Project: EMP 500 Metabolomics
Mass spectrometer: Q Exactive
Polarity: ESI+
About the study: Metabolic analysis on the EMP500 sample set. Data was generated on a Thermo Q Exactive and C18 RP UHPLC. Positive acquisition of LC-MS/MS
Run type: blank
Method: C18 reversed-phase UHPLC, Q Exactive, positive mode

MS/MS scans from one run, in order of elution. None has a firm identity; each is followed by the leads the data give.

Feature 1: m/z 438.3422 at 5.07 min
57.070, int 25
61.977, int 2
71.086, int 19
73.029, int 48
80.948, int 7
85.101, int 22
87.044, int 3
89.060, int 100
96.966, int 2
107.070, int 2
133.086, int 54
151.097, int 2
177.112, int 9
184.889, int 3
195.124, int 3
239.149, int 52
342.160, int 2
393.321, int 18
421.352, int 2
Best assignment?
C22H48NO7+; most likely C22H44O7 as [M+NH4]+. No structure assigned.
Assigned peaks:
- 57.070 C4H9+
- 71.086 C5H11+
- 73.029 C3H5O2+
- 85.101 C6H13+
- 89.060 C4H9O2+
- 133.086 C6H13O3+
- 177.112 C8H17O4+
- 239.149 C10H23O6+
- 393.321 C21H45O6+

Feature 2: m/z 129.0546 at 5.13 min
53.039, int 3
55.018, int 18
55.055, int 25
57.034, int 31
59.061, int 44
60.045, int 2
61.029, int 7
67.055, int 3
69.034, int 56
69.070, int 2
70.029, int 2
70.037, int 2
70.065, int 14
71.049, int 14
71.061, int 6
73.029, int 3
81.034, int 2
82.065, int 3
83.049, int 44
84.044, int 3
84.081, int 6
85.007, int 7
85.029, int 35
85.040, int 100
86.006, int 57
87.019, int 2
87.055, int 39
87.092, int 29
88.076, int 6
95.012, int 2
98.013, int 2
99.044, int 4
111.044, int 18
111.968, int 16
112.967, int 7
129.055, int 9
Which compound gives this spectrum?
Mass differences fit H2O to 111.044, CH2O2 to 83.049, C2H4O2 to 69.034, C2H2O3 to 55.055. Small ions: 111.044 C6H7O2+, 87.055 C3H7N2O+, 85.040 C3H5N2O+, 85.029 C4H5O2+, 83.049 C5H7O+, 71.061 C3H7N2+, 71.049 C4H7O+, 69.034 C4H5O+, 61.029 C2H5O2+, 59.061 C2H7N2+, 57.034 C3H5O+, 55.055 C4H7+, 55.018 C3H3O+.

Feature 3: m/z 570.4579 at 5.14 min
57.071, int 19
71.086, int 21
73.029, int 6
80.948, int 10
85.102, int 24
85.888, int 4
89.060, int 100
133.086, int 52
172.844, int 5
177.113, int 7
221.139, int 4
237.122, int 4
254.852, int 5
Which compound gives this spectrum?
[M+NH4]+ of C29H60O9; a weak lead is CCCCCCCCCCCCCOCCOCCOCCOCCOCCOCCOCCOCCO or something close to it.
Possible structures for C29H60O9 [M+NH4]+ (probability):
- CCCCCCCCCCCCCOCCOCCOCCOCCOCCOCCOCCOCCO, p=0.54
- CC(C)CCCCCCCCCCOCCOCCOCCOCCOCCOCCOCCOCCO, p=0.05
- CCCCCCCCCCCC(C)OCCOCCOCCOCCOCCOCCOCCOCCO, p=0.04
- something else, p=0.37
Assigned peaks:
- 57.071 C4H9+
- 71.086 C5H11+
- 73.029 C3H5O2+
- 85.102 C6H13+
- 89.060 C4H9O2+
- 133.086 C6H13O3+
- 177.113 C8H17O4+
- 221.139 C10H21O5+

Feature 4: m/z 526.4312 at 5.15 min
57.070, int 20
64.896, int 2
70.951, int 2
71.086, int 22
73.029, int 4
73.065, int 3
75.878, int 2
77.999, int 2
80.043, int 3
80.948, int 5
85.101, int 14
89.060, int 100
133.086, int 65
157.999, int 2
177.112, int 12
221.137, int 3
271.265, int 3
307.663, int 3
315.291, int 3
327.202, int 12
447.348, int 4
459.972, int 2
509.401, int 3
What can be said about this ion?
[M+NH4]+ of C27H56O8; a weak lead is CCCCCCCCCCCCCOCCOCCOCCOCCOCCOCCOCCO or something close to it.
Possible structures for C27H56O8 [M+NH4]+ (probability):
- CCCCCCCCCCCCCOCCOCCOCCOCCOCCOCCOCCO, p=0.70
- CC(C)CCCCCCCCCCOCCOCCOCCOCCOCCOCCOCCO, p=0.04
- something else, p=0.26
Assigned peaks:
- 57.070 C4H9+
- 71.086 C5H11+
- 85.101 C6H13+
- 327.202 C14H31O8+

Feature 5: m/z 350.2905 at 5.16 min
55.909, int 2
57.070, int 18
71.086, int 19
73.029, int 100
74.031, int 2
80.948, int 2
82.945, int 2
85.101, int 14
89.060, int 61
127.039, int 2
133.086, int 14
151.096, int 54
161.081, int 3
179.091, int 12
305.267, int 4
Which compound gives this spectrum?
C18H40NO5+; most likely C18H36O5 as [M+NH4]+. No structure assigned.
Possible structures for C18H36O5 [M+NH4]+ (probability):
- CCCCCCCCCCCOCCOCCOCCOC=O (in silico), p=0.19
- something else, p=0.81
Assigned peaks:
- 57.070 C4H9+
- 71.086 C5H11+
- 73.029 C3H5O2+
- 85.101 C6H13+
- 151.096 C6H15O4+
- 179.091 C7H15O5+

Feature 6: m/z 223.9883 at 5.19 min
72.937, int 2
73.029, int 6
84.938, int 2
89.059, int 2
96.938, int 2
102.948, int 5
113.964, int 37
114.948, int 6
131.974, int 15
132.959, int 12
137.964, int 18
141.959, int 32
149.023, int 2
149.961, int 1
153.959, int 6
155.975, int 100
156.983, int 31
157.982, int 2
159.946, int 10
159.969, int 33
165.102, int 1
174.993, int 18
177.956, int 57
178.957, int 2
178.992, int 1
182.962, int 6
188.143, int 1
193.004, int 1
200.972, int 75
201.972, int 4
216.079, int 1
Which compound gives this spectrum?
Reads as inorganic or metal-containing ion.

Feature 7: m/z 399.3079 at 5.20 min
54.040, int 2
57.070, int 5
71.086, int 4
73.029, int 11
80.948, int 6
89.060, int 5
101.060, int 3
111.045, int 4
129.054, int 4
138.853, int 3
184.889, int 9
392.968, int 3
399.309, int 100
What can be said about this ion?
[M+Na]+ of C21H44O5; a weak lead is 2-[2-[2-(2-tridecoxyethoxy)ethoxy]ethoxy]ethanol, CCCCCCCCCCCCCOCCOCCOCCOCCO or something close to it. Another ion of the same compound would help confirm this.
Assigned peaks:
- 57.070 C4H9+
- 71.086 C5H11+
- 73.029 C3H5O2+
- 101.060 C5H9O2+
- 111.045 C6H7O2+
- 129.054 C6H9O3+
- 399.309 precursor

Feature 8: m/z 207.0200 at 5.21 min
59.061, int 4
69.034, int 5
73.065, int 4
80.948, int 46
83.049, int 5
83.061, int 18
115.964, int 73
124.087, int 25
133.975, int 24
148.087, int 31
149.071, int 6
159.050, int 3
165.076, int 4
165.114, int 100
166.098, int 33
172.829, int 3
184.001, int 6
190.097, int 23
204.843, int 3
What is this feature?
Small ions: 69.034 C4H5O+.

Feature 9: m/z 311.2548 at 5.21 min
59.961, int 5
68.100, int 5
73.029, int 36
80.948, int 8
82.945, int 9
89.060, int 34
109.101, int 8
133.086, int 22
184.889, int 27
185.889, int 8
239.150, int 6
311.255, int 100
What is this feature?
Best ion formula, uncertain: C17H36NaO3+. Another ion of the same compound would help confirm this.
Assigned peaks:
- 73.029 C3H5O2+
- 109.101 C8H13+
- 311.255 precursor

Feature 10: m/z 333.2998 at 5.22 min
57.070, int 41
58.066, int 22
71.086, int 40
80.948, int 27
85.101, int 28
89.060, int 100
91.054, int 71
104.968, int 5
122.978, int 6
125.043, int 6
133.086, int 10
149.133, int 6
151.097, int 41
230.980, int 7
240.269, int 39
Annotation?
[M+H]+ of C19H40O4; a weak lead is 2-[2-(2-tridecoxyethoxy)ethoxy]ethanol, CCCCCCCCCCCCCOCCOCCOCCO or something close to it.
Possible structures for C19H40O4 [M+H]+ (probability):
- 2-[2-(2-tridecoxyethoxy)ethoxy]ethanol, CCCCCCCCCCCCCOCCOCCOCCO, p=0.55
- 2-[2-[2-(11-methyldodecoxy)ethoxy]ethoxy]ethanol, CC(C)CCCCCCCCCCOCCOCCOCCO, p=0.06
- something else, p=0.39
Assigned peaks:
- 57.070 C4H9+
- 71.086 C5H11+
- 85.101 C6H13+
- 91.054 C7H7+
- 149.133 C11H17+
- 151.097 C6H15O4+

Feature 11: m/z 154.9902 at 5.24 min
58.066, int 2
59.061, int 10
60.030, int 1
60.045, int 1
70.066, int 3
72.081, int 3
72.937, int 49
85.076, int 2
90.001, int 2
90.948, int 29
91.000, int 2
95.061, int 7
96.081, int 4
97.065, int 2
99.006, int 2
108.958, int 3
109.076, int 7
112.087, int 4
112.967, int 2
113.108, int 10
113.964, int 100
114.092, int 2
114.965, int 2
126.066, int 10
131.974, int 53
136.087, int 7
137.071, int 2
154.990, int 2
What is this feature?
Likely iron adduct ion: FeC4H7N2O+.

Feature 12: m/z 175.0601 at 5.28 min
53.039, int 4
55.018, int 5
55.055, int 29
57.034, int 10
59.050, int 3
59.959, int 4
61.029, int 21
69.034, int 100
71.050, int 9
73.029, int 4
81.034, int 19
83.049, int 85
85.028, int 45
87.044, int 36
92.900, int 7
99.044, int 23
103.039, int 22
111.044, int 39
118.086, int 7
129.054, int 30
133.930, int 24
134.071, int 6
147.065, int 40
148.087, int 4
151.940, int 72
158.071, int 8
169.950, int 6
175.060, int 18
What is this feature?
C7H11O5+; most likely C7H10O5 as [M+H]+. No structure assigned.
Possible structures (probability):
- O=COC1COC2C(O)COC12 as [M+H]+, p=0.41
- [2-(3,4-dihydroxyoxolan-2-yl)-2-hydroxyethyl] formate, O=COCC(O)C1OCC(O)C1O as [M+H-H2O]+, p=0.06
- 3,5,10,11-tetraoxatricyclo[6.2.1.02,6]undecan-7-ol, OC1C2COC(O2)C2OCOC12 as [M+H]+, p=0.06
- something else, p=0.47
Assigned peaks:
- 53.039 C4H5+
- 55.018 C3H3O+
- 55.055 C4H7+
- 57.034 C3H5O+
- 61.029 C2H5O2+
- 69.034 C4H5O+
- 71.050 C4H7O+
- 73.029 C3H5O2+
- 81.034 C5H5O+
- 83.049 C5H7O+
- 85.028 C4H5O2+
- 87.044 C4H7O2+
- 99.044 C5H7O2+
- 103.039 C4H7O3+
- 111.044 C6H7O2+
- 129.054 C6H9O3+
- 147.065 C6H11O4+
- 175.060 precursor

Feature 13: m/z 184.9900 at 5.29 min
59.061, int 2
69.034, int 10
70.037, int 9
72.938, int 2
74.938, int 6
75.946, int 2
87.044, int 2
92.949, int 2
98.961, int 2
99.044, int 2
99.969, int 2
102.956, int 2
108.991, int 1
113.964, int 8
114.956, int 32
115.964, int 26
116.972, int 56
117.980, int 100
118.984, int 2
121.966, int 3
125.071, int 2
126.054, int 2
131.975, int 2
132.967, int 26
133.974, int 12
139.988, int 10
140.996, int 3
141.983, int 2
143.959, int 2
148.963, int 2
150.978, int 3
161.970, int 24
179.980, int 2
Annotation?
Reads as inorganic or metal-containing ion.

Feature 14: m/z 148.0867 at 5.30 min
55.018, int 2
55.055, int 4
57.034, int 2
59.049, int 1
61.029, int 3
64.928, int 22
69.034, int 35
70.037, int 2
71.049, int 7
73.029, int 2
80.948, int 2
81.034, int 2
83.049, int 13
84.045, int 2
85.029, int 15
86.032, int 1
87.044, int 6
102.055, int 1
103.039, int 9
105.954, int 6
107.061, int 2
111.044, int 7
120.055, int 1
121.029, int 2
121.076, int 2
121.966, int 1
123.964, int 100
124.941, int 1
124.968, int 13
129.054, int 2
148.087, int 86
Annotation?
Best ion formula, uncertain: C8H10N3+. This scan alone may not settle the call. Some main peaks are unassigned, so the spectrum may be mixed.

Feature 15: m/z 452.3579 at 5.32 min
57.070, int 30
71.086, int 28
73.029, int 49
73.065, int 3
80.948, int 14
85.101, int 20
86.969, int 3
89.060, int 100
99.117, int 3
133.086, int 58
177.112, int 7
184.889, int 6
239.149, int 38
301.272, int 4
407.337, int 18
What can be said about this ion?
C23H50NO7+; most likely C23H46O7 as [M+NH4]+. No structure assigned. Likely class: Carboxylic acids and derivatives.
Possible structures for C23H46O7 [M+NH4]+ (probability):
- CCCCCCCCCCCCOCCOCCOCCOCCOCCOC=O (in silico), p=0.09
- C=CCCCCCCCCCOCCOCCOCCOCCOCCOCCO, p=0.07
- something else, p=0.84
Assigned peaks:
- 57.070 C4H9+
- 71.086 C5H11+
- 73.029 C3H5O2+
- 85.101 C6H13+
- 89.060 C4H9O2+
- 133.086 C6H13O3+
- 177.112 C8H17O4+
- 239.149 C10H23O6+
- 407.337 C22H47O6+

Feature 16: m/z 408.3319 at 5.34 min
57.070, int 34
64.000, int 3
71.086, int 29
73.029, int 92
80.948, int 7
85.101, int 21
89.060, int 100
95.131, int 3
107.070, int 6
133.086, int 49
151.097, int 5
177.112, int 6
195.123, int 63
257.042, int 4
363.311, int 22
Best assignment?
[M+NH4]+ of C21H42O6; probably 2-[2-[2-(2-dodecoxyethoxy)ethoxy]ethoxy]ethyl formate, CCCCCCCCCCCCOCCOCCOCCOCCOC=O or a near isomer. Likely class: Carboxylic acids and derivatives.
Possible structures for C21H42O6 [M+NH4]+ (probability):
- 2-[2-[2-(2-dodecoxyethoxy)ethoxy]ethoxy]ethyl formate, CCCCCCCCCCCCOCCOCCOCCOCCOC=O, p=0.70
- something else, p=0.30
Assigned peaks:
- 57.070 C4H9+
- 71.086 C5H11+
- 73.029 C3H5O2+
- 85.101 C6H13+
- 107.070 C4H11O3+
- 151.097 C6H15O4+
- 195.123 C8H19O5+
- 363.311 C20H43O5+
